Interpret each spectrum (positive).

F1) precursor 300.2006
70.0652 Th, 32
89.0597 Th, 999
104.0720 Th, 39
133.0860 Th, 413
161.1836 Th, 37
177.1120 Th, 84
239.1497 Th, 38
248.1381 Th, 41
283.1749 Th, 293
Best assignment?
Losses from the precursor: NH3 to 283.1749. Tentatively Hexaethylene glycol, OCCOCCOCCOCCOCCOCCO (C12H26O7, [M+NH4]+). Likely class: Organooxygen compounds. (p = 0.61). It comes off at 1.3 min.
Possible structures for C12H26O7 [M+NH4]+ (probability): 61% Hexaethylene glycol, OCCOCCOCCOCCOCCOCCO; 39% something else

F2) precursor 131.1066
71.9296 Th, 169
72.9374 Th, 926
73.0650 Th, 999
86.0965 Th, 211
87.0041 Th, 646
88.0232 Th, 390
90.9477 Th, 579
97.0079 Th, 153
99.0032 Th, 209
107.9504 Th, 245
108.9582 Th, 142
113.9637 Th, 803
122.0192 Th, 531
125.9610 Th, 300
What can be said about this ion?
Fragments with one fitting formula: 86.0965 C5H12N+, 73.0650 C4H9O+. Possible markers: 86.0965 (leucine or isoleucine immonium). It comes off at 1.3 min.

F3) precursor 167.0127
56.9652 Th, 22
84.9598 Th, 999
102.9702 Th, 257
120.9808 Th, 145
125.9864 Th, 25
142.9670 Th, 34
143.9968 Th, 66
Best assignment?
Likely inorganic or metal-containing ion. (p = 0.80). It comes off at 1.6 min.

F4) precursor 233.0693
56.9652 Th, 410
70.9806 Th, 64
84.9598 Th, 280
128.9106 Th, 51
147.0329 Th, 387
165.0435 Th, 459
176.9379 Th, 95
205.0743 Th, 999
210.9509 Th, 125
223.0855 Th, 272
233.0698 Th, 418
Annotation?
Likely calcium adduct ion: CaC8H17O5+. (p = 0.78). It comes off at 1.4 min.

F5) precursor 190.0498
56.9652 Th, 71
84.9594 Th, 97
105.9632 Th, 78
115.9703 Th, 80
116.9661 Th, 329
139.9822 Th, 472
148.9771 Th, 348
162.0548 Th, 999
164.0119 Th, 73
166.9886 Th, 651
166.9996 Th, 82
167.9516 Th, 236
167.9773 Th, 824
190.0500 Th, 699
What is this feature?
Losses from the precursor: CO to 162.0548. [M+H]+ of C10H7NO3, probably Kynurenic acid, O=C(O)c1cc(=O)c2ccccc2[nH]1. Some main peaks are unassigned, so the spectrum may be mixed. It comes off at 1.3 min.

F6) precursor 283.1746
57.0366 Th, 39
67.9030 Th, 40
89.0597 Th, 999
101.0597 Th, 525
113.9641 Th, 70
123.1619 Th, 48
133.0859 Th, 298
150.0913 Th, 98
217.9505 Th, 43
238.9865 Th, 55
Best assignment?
Tentatively Hexaethylene glycol, OCCOCCOCCOCCOCCOCCO (C12H26O7, [M+H]+). Likely class: Organooxygen compounds. (p = 0.66). It comes off at 1.3 min.
Possible structures for C12H26O7 [M+H]+ (probability): 66% Hexaethylene glycol, OCCOCCOCCOCCOCCOCCO; 34% something else

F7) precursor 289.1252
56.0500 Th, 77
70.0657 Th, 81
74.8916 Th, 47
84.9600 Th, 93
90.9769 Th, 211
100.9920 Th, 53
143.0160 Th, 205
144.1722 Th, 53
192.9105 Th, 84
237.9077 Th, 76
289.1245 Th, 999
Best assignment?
Fragments with one fitting formula: 70.0657 C4H8N+, 56.0500 C3H6N+. Possible markers: 70.0657 (proline immonium). It comes off at 1.5 min.

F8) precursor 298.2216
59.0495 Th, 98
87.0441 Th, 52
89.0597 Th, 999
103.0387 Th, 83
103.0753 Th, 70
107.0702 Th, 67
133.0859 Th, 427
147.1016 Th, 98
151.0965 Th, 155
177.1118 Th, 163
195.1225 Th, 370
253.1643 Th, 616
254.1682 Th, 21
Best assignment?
Losses from the precursor: C2H7N to 253.1643. Ion formula probably C13H32NO6+. (p = 0.61). It comes off at 1.5 min.

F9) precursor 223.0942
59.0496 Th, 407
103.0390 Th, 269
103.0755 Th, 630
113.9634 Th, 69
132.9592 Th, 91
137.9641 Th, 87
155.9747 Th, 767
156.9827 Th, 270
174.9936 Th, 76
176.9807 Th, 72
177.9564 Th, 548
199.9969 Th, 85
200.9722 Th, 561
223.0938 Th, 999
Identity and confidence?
Ion formula probably C10H16NaO4+. Another ion of the same compound would help confirm this. It comes off at 1.2 min.

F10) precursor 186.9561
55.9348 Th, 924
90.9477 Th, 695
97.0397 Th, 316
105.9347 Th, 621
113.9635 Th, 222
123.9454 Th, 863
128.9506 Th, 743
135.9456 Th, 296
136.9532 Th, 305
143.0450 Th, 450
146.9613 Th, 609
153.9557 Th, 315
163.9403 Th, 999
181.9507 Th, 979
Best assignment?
Likely inorganic or metal-containing ion. (p = 0.80). It comes off at 1.3 min.

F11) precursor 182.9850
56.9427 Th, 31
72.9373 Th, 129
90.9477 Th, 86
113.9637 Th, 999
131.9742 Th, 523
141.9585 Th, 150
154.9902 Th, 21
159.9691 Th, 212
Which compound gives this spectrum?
Likely inorganic or metal-containing ion. (p = 0.80). It comes off at 1.5 min.

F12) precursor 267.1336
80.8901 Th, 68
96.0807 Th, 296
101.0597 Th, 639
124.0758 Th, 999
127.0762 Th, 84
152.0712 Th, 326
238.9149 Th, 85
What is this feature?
Ion formula probably C13H19N2O4+. (p = 0.51). It comes off at 1.3 min.
Possible structures for C13H18N2O4 [M+H]+ (probability): 20% methyl 4-[(2-methoxyphenyl)carbamoylamino]butanoate, COC(=O)CCCNC(=O)Nc1ccccc1OC; 80% something else

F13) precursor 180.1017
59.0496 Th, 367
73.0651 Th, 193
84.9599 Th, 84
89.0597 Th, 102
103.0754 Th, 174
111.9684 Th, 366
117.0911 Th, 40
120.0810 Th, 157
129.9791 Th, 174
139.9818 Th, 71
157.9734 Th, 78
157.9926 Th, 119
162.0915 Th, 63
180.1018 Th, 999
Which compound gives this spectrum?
Losses from the precursor: H2O to 162.0915, C2H4O2 to 120.0810. Likely formula C10H13NO2 ([M+H]+, ion C10H14NO2+). (p = 0.76). It comes off at 1.3 min.

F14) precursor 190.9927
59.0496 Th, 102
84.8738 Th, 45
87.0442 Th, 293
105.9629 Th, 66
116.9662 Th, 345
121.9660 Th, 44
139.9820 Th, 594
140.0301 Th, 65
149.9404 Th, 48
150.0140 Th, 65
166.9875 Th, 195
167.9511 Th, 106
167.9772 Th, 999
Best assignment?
Likely inorganic or metal-containing ion. (p = 0.80). It comes off at 1.5 min.

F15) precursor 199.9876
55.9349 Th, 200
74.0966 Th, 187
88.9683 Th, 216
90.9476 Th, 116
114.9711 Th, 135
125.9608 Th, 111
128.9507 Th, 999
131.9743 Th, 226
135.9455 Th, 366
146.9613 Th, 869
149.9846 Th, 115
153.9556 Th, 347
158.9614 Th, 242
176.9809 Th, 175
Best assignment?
Likely inorganic or metal-containing ion. (p = 0.80). It comes off at 1.3 min.

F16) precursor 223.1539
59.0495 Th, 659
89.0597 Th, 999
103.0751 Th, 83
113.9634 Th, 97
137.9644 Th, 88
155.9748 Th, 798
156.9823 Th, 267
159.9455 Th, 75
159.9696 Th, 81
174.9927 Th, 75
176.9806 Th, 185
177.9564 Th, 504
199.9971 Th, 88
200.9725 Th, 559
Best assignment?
Likely formula C10H22O5 ([M+H]+, ion C10H23O5+). Some main peaks are unassigned, so the spectrum may be mixed. It comes off at 1.6 min.

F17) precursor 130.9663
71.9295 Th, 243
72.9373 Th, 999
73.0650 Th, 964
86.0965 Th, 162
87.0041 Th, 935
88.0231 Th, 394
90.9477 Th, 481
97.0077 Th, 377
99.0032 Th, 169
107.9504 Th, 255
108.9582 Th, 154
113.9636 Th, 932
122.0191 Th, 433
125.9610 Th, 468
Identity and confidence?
Likely iron adduct ion: FeC2H5NO2+. (p = 0.97). It comes off at 1.4 min.

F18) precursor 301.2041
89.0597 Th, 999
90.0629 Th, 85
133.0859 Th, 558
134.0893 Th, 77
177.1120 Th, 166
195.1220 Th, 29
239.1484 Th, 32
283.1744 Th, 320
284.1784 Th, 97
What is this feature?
Fragments with one fitting formula: 89.0597 C4H9O2+. Possible markers: 89.0597 (polyethylene glycol unit). It comes off at 1.5 min.

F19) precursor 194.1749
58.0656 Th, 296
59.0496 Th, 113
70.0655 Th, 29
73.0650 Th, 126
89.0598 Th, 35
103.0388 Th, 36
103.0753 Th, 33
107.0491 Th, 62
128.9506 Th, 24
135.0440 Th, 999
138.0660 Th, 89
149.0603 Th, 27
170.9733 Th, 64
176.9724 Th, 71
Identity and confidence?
Ion formula probably C9H24NO3+. The call may need more than this one scan. It comes off at 1.3 min.

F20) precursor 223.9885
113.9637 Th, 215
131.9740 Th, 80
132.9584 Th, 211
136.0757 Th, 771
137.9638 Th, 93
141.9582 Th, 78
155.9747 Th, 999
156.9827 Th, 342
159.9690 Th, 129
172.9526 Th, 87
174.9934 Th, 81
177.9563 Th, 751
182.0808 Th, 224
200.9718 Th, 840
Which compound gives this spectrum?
Likely inorganic or metal-containing ion. (p = 0.80). It comes off at 1.4 min.

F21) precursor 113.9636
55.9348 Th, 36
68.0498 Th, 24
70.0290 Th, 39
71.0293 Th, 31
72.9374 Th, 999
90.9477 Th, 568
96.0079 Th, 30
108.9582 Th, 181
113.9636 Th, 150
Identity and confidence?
Likely iron adduct ion: FeC2H4NO+. (p = 0.97). It comes off at 1.6 min.

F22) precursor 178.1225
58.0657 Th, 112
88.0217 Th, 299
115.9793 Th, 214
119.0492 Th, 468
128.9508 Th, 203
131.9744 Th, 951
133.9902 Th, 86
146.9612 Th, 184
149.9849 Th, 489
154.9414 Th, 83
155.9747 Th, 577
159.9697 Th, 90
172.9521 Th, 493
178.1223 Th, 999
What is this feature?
Losses from the precursor: C3H9N to 119.0492. Ion formula C11H16NO+; adduct and structure open. Some main peaks are unassigned, so the spectrum may be mixed. It comes off at 1.5 min.

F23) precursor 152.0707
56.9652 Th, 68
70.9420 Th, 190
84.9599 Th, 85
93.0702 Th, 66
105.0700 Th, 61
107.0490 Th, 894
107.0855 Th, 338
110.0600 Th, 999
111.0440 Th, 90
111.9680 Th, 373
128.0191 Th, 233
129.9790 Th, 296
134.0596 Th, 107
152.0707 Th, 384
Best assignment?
Losses from the precursor: H2O to 134.0596, C2H2O to 110.0600, CH3NO to 107.0490. Likely formula C8H9NO2 ([M+H]+, ion C8H10NO2+). (p = 0.72). It comes off at 1.3 min.
Possible structures for C8H9NO2 [M+H]+ (probability): 28% Acetaminophen, CC(=O)Nc1ccc(O)cc1; 4% 3-Acetamidophenol, CC(=O)Nc1cccc(O)c1; 68% something else

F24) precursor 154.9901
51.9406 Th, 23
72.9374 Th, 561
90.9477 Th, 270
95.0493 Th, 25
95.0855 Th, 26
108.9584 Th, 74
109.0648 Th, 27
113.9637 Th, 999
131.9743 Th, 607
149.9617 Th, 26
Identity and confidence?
Likely inorganic or metal-containing ion. (p = 0.80). It comes off at 1.3 min.

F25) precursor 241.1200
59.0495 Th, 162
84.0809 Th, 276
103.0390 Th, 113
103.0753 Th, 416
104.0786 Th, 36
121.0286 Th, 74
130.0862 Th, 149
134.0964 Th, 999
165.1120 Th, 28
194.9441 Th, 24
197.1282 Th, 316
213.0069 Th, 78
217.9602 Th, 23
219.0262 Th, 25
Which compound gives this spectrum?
Fragments with one fitting formula: 134.0964 C9H12N+, 130.0862 C6H12NO2+, 103.0753 C5H11O2+, 84.0809 C5H10N+, 59.0495 C3H7O+. Possible markers: 84.0809 (lysine or pipecolate immonium). It comes off at 1.2 min.

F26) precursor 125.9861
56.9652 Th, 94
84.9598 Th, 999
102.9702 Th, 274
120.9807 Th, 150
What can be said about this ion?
Likely calcium adduct ion: CaC3H4NO2+. (p = 0.65). It comes off at 1.6 min.

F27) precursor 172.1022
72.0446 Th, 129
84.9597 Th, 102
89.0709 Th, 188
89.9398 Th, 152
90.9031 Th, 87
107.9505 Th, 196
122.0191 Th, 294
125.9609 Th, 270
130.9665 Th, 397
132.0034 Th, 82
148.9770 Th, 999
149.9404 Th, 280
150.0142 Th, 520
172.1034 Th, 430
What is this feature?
Unknown. It comes off at 1.4 min.

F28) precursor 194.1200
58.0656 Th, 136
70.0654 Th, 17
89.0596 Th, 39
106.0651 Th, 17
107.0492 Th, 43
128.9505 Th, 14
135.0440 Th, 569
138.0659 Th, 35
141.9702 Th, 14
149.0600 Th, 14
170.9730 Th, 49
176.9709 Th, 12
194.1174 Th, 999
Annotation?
Likely formula C11H15NO2 ([M+H]+, ion C11H16NO2+). (p = 0.82). It comes off at 1.6 min.
Possible structures for C11H15NO2 [M+H]+ (probability): 20% Butyl 4-aminobenzoate, CCCCOC(=O)c1ccc(N)cc1; 4% pentyl pyridine-4-carboxylate, CCCCCOC(=O)c1ccncc1; 76% something else

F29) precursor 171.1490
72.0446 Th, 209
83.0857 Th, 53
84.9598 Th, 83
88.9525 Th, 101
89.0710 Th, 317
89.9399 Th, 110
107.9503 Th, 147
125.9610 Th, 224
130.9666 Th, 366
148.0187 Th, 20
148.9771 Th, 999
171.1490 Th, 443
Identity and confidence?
Ion formula probably C9H19N2O+. It comes off at 1.5 min.

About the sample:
Organism or sample type: Homo sapiens
Instrument: Q Exactive
Sample: time: 16:00 h; extract: 80% methanol; material: saliva
Dataset: SEED - Saliva Dataset
